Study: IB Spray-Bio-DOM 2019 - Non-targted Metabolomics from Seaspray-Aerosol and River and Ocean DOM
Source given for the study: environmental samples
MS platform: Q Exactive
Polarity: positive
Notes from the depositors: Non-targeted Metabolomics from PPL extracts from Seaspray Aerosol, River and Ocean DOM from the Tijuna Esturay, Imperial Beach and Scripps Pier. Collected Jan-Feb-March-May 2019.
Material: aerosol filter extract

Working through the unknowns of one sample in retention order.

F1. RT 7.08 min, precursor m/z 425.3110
(81.070 51) <C6H9+>
(83.049 23)
(85.065 27)
(91.054 21)
(93.070 33)
(95.049 38)
(95.086 32)
(97.065 51) <C6H9O+>
(99.044 27)
(99.081 85) <C6H11O+>
(101.096 41) <C6H13O+>
(105.070 24)
(107.086 34)
(109.065 33)
(109.101 26)
(111.081 23)
(115.075 150) <C6H11O2+>
(117.091 999) <C6H13O2+>
(119.085 30)
(121.065 23)
(121.101 24)
(123.080 36)
(133.101 23)
(135.081 23)
(137.060 23)
(157.123 27)
(175.133 289) <C9H19O3+>
(233.175 71) <C12H25O4+>
Assignment: [M+H]+ of C21H44O8; probably PPG (7), CC(O)COC(C)COC(C)COC(C)COC(C)COC(C)COC(C)CO or a near isomer.
Structure candidates for C21H44O8 [M+H]+, most likely first: PPG (7), CC(O)COC(C)COC(C)COC(C)COC(C)COC(C)COC(C)CO 0.33 | OCCCOCCCOCCCOCCCOCCCOCCCOCCCO 0.05 | CC(O)COCC(C)OCC(C)OCC(C)OCC(C)OCC(C)OCC(C)O 0.04 | none of these 0.58

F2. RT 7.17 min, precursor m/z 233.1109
(83.086 35) <C6H11+>
(105.070 15)
(119.086 28) <C9H11+>
(131.085 20)
(133.101 13)
(145.065 16)
(145.101 25)
(151.032 643) <C7H7N2S+ (C6H10 lost)>
(157.065 15)
(159.080 20)
(159.117 18)
(171.117 14)
(173.036 50)
(173.059 16)
(173.096 27)
(173.132 42) <C13H17+ (N2S lost)>
(175.112 21)
(187.075 17)
(187.111 19)
(187.148 17)
(215.071 18)
(215.107 31)
(215.143 30)
(219.057 162)
(233.111 999) <precursor>
Assignment: Tentatively N-Cyclohexyl-1,3-benzothiazol-2-amine, c1ccc2sc(NC3CCCCC3)nc2c1 or a related isomer (C13H16N2S, [M+H]+).
Structure candidates for C13H16N2S [M+H]+, most likely first: N-Cyclohexyl-1,3-benzothiazol-2-amine, c1ccc2sc(NC3CCCCC3)nc2c1 0.12 | none of these 0.88

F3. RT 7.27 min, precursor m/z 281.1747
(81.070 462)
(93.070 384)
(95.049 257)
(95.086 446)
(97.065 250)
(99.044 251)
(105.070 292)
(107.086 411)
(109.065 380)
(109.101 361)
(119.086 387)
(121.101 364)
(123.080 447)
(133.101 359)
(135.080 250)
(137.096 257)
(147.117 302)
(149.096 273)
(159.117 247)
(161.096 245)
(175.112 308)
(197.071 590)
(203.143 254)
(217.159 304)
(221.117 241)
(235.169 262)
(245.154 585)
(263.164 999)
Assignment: Mass differences fit H2O to 263.164, 2 H2O to 245.154, CH2O2 to 235.169, CH2O2 + H2O to 217.159. Fragments with one fitting formula: 159.117 C12H15+, 149.096 C10H13O+, 147.117 C11H15+, 137.096 C9H13O+, 135.080 C9H11O+, 119.086 C9H11+, 109.101 C8H13+, 109.065 C7H9O+, 107.086 C8H11+, 105.070 C8H9+, 99.044 C5H7O2+, 97.065 C6H9O+, 95.086 C7H11+, 95.049 C6H7O+, 93.070 C7H9+, 81.070 C6H9+.

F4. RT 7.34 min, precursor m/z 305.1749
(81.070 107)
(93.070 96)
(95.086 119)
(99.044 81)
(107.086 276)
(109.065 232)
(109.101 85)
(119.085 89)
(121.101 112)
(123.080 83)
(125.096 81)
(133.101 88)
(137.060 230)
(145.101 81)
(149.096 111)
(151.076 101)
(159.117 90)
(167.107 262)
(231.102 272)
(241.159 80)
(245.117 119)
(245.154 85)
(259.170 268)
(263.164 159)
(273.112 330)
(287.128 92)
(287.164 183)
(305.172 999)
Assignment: Mass differences fit H2O to 287.164, C2H2O to 263.164, CH2O2 to 259.170, C6H10O4 to 159.117. Fragments with one fitting formula: 167.107 C10H15O2+, 159.117 C12H15+, 151.076 C9H11O2+, 149.096 C10H13O+, 145.101 C11H13+, 137.060 C8H9O2+, 125.096 C8H13O+, 119.085 C9H11+, 109.101 C8H13+, 109.065 C7H9O+, 107.086 C8H11+, 99.044 C5H7O2+, 95.086 C7H11+, 93.070 C7H9+, 81.070 C6H9+.

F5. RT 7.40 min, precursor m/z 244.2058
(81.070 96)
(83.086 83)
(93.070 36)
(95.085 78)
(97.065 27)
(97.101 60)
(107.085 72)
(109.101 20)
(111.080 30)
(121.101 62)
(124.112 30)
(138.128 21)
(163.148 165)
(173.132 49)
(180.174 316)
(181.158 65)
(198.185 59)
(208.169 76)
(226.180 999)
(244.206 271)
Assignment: Fragments with one fitting formula: 163.148 C12H19+, 107.085 C8H11+, 97.101 C7H13+, 95.085 C7H11+, 83.086 C6H11+, 81.070 C6H9+.

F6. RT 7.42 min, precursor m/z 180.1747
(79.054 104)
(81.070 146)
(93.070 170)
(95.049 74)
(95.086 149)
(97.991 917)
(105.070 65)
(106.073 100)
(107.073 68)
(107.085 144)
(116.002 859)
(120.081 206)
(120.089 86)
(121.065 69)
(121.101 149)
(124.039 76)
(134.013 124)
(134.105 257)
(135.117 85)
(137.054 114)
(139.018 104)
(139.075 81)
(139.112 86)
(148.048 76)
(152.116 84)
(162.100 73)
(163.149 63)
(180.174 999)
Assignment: Ion formula C12H22N+; adduct and structure open. May be an in-source fragment.

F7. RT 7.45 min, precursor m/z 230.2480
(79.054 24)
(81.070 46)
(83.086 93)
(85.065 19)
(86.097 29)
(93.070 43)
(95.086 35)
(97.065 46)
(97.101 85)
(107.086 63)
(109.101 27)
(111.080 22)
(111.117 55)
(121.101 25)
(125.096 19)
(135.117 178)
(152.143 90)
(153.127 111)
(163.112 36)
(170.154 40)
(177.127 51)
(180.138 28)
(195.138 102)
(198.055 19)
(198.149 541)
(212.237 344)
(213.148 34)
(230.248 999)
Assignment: Ion formula C14H32NO+; adduct and structure open. This scan alone may not settle the call.

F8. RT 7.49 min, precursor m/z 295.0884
(81.070 7)
(93.070 6)
(95.086 7)
(107.085 7)
(109.101 6)
(121.101 5)
(201.046 24)
(217.041 13) <C12H10O2P+ (C6H6 lost)>
(219.057 183) <C12H12O2P+ (C6H4 lost)>
(235.052 150)
(259.170 6)
(277.180 8)
(277.217 8)
(295.088 999) <precursor>
Assignment: Likely O=P(Oc1ccccc1)(c1ccccc1)c1ccccc1 (C18H15O2P, [M+H]+). Likely class: Benzene and substituted derivatives.
Structure candidates for C18H15O2P [M+H]+, most likely first: O=P(Oc1ccccc1)(c1ccccc1)c1ccccc1 0.72 | none of these 0.28

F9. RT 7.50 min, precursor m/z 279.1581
(81.070 95) <C6H9+>
(93.070 82) <C7H9+>
(95.086 101) <C7H11+>
(99.044 55) <C5H7O2+>
(105.070 65) <C8H9+>
(107.086 83) <C8H11+>
(109.065 64) <C7H9O+>
(109.101 70) <C8H13+>
(119.086 72) <C9H11+>
(121.101 66)
(123.080 71)
(131.086 52) <C10H11+>
(133.101 74)
(135.080 58) <C9H11O+>
(145.101 72) <C11H13+>
(149.060 58) <C9H9O2+>
(149.096 53) <C10H13O+>
(159.117 72) <C12H15+>
(173.133 67) <C13H17+>
(201.127 60) <C14H17O+ (H7NaO3 lost)>
(215.144 66)
(219.102 68)
(219.138 126) <C14H19O2+ (H5NaO2 lost)>
(233.154 90)
(243.138 69)
(261.148 182)
(261.185 116)
(279.157 999) <precursor>
Assignment: Ion formula probably C14H24NaO4+.

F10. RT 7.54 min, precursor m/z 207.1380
(81.070 244) <C6H9+>
(91.054 192) <C7H7+>
(93.070 263) <C7H9+>
(95.086 248) <C7H11+>
(105.070 409) <C8H9+>
(107.085 439) <C8H11+>
(109.065 243) <C7H9O+ (C6H10O lost)>
(109.101 287) <C8H13+ (C5H6O2 lost)>
(111.080 144) <C7H11O+ (C6H8O lost)>
(119.086 479) <C9H11+ (C4H8O2 lost)>
(121.101 218)
(123.080 136)
(123.117 321) <C9H15+ (C4H4O2 lost)>
(133.101 657)
(135.117 594) <C10H15+ (C3H4O2 lost)>
(147.080 155) <C10H11O+ (C3H8O lost)>
(147.117 700) <C11H15+ (C2H4O2 lost)>
(149.096 233) <C10H13O+ (C3H6O lost)>
(149.132 173) <C11H17+ (C2H2O2 lost)>
(151.112 151) <C10H15O+ (C3H4O lost)>
(161.096 525) <C11H13O+ (C2H6O lost)>
(161.132 361) <C12H17+ (CH2O2 lost)>
(165.127 149) <C11H17O+ (C2H2O lost)>
(171.117 136) <C13H15+ (2 H2O lost)>
(189.091 353)
(189.127 293) <C13H17O+ (H2O lost)>
(189.164 999)
(207.138 574) <precursor>
Assignment: Ion formula C13H19O2+; adduct and structure open.

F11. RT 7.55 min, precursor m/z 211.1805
(81.070 80) <C6H9+>
(82.065 122) <C5H8N+>
(85.101 40)
(93.070 48) <C7H9+>
(95.049 50) <C6H7O+>
(95.086 87) <C7H11+>
(97.065 57) <C6H9O+>
(99.044 46)
(102.128 999) <C6H16N+>
(105.070 63) <C8H9+>
(107.086 65) <C8H11+>
(109.065 71) <C7H9O+>
(109.101 54) <C8H13+>
(110.060 62) <C6H8NO+>
(119.086 51) <C9H11+ (C3H12N2O lost)>
(123.080 48)
(127.075 86)
(133.101 118)
(137.060 47)
(137.096 43) <C9H13O+ (C3H10N2 lost)>
(147.117 61) <C11H15+ (CH8N2O lost)>
(151.076 52)
(151.112 113) <C10H15O+ (C2H8N2 lost)>
(165.128 56) <C11H17O+ (CH6N2 lost)>
(179.107 60)
(193.122 115)
(193.159 43)
(211.182 188) <precursor>
Assignment: Ion formula probably C12H23N2O+. This spectrum alone may not be enough to confirm it.
Structure candidates for C12H22N2O [M+H]+, most likely first: CCCCCCNC(=O)CCCCC#N (in silico) 0.14 | none of these 0.86

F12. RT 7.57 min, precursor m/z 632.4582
(75.044 602) <C3H7O2+>
(81.070 37)
(85.065 47) <C5H9O+>
(87.044 51) <C4H7O2+>
(91.039 84) <C3H7O3+>
(95.049 41) <C6H7O+>
(97.065 249) <C6H9O+>
(99.044 30)
(99.081 323) <C6H11O+>
(101.097 37)
(103.039 149) <C4H7O3+>
(103.075 35)
(113.060 352) <C6H9O2+>
(115.075 898) <C6H11O2+>
(117.091 643) <C6H13O2+>
(131.071 59) <C6H11O3+>
(133.086 999)
(173.117 709) <C9H17O3+>
(175.133 189) <C9H19O3+>
(191.128 545) <C9H19O4+>
(231.159 96) <C12H23O4+>
(249.170 279) <C12H25O5+>
(307.212 139) <C15H31O6+>
(365.254 64)
(423.293 31)
(447.352 32)
(615.430 70)
(632.449 32)
Assignment: Tentatively CC(O)COC(C)COC(C)COC(COCC(C)OCC(C)OC(C)CO)COCC(C)OCC(C)OC(C)CO or a related isomer (C30H62O12, [M+NH4]+).

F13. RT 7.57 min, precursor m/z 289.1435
(81.070 31)
(95.086 40) <C7H11+>
(105.070 23)
(107.086 33)
(109.101 25)
(119.086 22)
(121.028 21)
(139.112 20)
(147.081 25)
(161.060 999) <C10H9O2+>
(173.060 139) <C11H9O2+>
(187.075 128) <C12H11O2+>
(225.128 33)
(229.086 21)
(229.123 21)
(243.138 133) <C16H19O2+ (CH2O2 lost)>
(271.133 35)
(271.169 35)
(289.143 462) <precursor>
Assignment: Tentatively CC1(C(=O)O)CCCC2(C)c3ccc(O)cc3C(=O)CC12 (C17H20O4, [M+H]+). Likely class: Prenol lipids.
Structure candidates for C17H20O4 [M+H]+, most likely first: CC1(C(=O)O)CCCC2(C)c3ccc(O)cc3C(=O)CC12 0.63 | CC1(C(=O)O)CCCC2(C)c3cc(O)ccc3C(=O)CC12 (in silico) 0.03 | none of these 0.34

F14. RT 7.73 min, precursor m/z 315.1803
(79.054 146) <C6H7+>
(81.070 328) <C6H9+>
(83.086 299) <C6H11+>
(85.065 103) <C5H9O+>
(93.070 182) <C7H9+>
(95.086 197) <C7H11+>
(97.065 129) <C6H9O+>
(97.101 809) <C7H13+>
(107.086 312) <C8H11+>
(109.065 161) <C7H9O+>
(109.101 149) <C8H13+>
(111.080 107) <C7H11O+>
(119.086 97) <C9H11+>
(121.101 219)
(125.096 999) <C8H13O+>
(127.075 323) <C7H11O2+>
(135.080 149) <C9H11O+>
(137.060 383) <C8H9O2+>
(139.112 202) <C9H15O+>
(153.091 135) <C9H13O2+>
(155.070 134) <C8H11O3+>
(171.102 124) <C9H15O3+>
(173.081 182) <C8H13O4+>
(189.112 668) <C9H17O4+>
(203.127 125) <C10H19O4+>
(227.126 190)
(297.112 117)
(315.181 502) <precursor>
Assignment: Ion C16H27O6+, likely [M+H]+ of C16H26O6; structure open.

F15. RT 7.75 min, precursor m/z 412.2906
(81.070 61) <C6H9+>
(87.044 999) <C4H7O2+>
(93.070 57) <C7H9+>
(95.049 43) <C6H7O+>
(95.086 63) <C7H11+>
(97.065 40) <C6H9O+>
(99.044 40) <C5H7O2+>
(101.060 57) <C5H9O2+>
(105.070 40) <C8H9+>
(107.085 59) <C8H11+>
(109.065 57) <C7H9O+>
(109.101 48) <C8H13+>
(112.112 155) <C7H14N+>
(115.076 43) <C6H11O2+>
(117.091 290) <C6H13O2+>
(121.101 37)
(123.081 42)
(125.096 35)
(135.080 37)
(137.060 39)
(145.086 89) <C7H13O3+>
(149.096 37)
(151.075 37)
(165.091 44) <C10H13O2+>
(172.206 63) <C11H26N+>
(175.133 100) <C9H19O3+>
(394.260 37)
(395.263 36)
Assignment: Ion formula probably C19H42NO8+.

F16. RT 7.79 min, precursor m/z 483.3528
(81.070 32)
(95.086 22)
(97.065 42) <C6H9O+>
(99.080 62) <C6H11O+>
(101.096 44) <C6H13O+>
(115.075 180) <C6H11O2+>
(117.091 999) <C6H13O2+>
(157.122 31)
(175.133 301) <C9H19O3+>
(233.175 70) <C12H25O4+>
(447.346 25)
Assignment: [M+H]+ of C24H50O9; probably PPG (8), CC(O)COC(C)COC(C)COC(C)COC(C)COC(C)COC(C)COC(C)CO or a near isomer. Likely class: Organooxygen compounds.
Structure candidates for C24H50O9 [M+H]+, most likely first: PPG (8), CC(O)COC(C)COC(C)COC(C)COC(C)COC(C)COC(C)COC(C)CO 0.33 | CC(O)COC(C)COC(C)COC(C)COCC(C)OCC(C)OCC(C)OCC(C)O 0.06 | none of these 0.61

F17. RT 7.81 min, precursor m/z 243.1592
(79.054 50) <C6H7+>
(81.070 202) <C6H9+>
(83.086 80) <C6H11+>
(91.054 79) <C7H7+>
(93.070 77) <C7H9+>
(95.086 320) <C7H11+>
(97.065 81) <C6H9O+>
(97.101 52) <C7H13+>
(105.070 135) <C8H9+>
(107.086 75) <C8H11+>
(109.065 58) <C7H9O+>
(109.101 40) <C8H13+>
(111.080 49) <C7H11O+>
(119.086 208) <C9H11+>
(121.101 92)
(123.080 163)
(129.070 44) <C10H9+>
(133.101 181)
(135.117 113) <C10H15+>
(137.132 160) <C10H17+>
(147.117 99) <C11H15+ (C2H8O4 lost)>
(161.132 840) <C12H17+ (CH6O4 lost)>
(171.117 202) <C13H15+ (H8O4 lost)>
(179.143 479) <C12H19O+ (CH2O2 + H2O lost)>
(189.127 300) <C13H17O+ (3 H2O lost)>
(207.138 156) <C13H19O2+ (2 H2O lost)>
(225.148 104) <C13H21O3+ (H2O lost)>
(243.159 999) <precursor>
Assignment: Ion C13H23O4+, likely [M+H]+ of C13H22O4; structure open. Likely class: Fatty Acyls.

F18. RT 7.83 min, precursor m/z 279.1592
(81.070 191) <C6H9+>
(93.070 131) <C7H9+>
(95.086 221) <C7H11+>
(107.086 273) <C8H11+>
(109.028 135) <C6H5O2+>
(109.065 147) <C7H9O+>
(109.101 139) <C8H13+>
(119.086 144) <C9H11+>
(121.101 157)
(123.081 172)
(125.096 158) <C8H13O+>
(127.075 222) <C7H11O2+>
(133.101 167)
(135.080 156) <C9H11O+>
(149.060 140) <C9H9O2+>
(153.091 454) <C9H13O2+>
(159.117 141) <C12H15+>
(173.133 169) <C13H17+>
(191.070 225) <C11H11O3+ (C5H12O lost)>
(191.143 198) <C13H19O+ (C3H4O3 lost)>
(195.092 597)
(205.122 233) <C13H17O2+ (C3H6O2 lost)>
(215.143 138) <C15H19O+ (CH2O2 + H2O lost)>
(219.138 456) <C14H19O2+ (C2H4O2 lost)>
(233.153 218) <C15H21O2+ (CH2O2 lost)>
(261.149 319) <C16H21O3+ (H2O lost)>
(261.185 221)
(279.158 999) <precursor>
Assignment: Ion C16H23O4+, likely [M+H]+ of C16H22O4; structure open.

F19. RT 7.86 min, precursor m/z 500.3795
(81.070 34)
(87.044 24)
(89.060 21)
(97.065 41) <C6H9O+>
(99.080 77) <C6H11O+>
(101.096 58) <C6H13O+>
(115.075 211) <C6H11O2+>
(117.091 999) <C6H13O2+>
(157.122 25)
(175.133 429) <C9H19O3+>
(233.175 187) <C12H25O4+>
(251.186 30)
(287.117 34)
(288.120 34)
(291.217 42)
(305.127 32)
(306.131 30)
(447.346 25)
(483.353 61) <C24H51O9+ (NH3 lost)>
Assignment: Likely PPG (8), CC(O)COC(C)COC(C)COC(C)COC(C)COC(C)COC(C)COC(C)CO (C24H50O9, [M+NH4]+). Likely class: Organooxygen compounds.
Structure candidates for C24H50O9 [M+NH4]+, most likely first: PPG (8), CC(O)COC(C)COC(C)COC(C)COC(C)COC(C)COC(C)COC(C)CO 0.76 | OCCCOCCCOCCCOCCCOCCCOCCCOCCCOCCCO 0.05 | CC(O)COC(C)COC(C)COC(C)COCC(C)OCC(C)OCC(C)OCC(C)O 0.04 | none of these 0.15
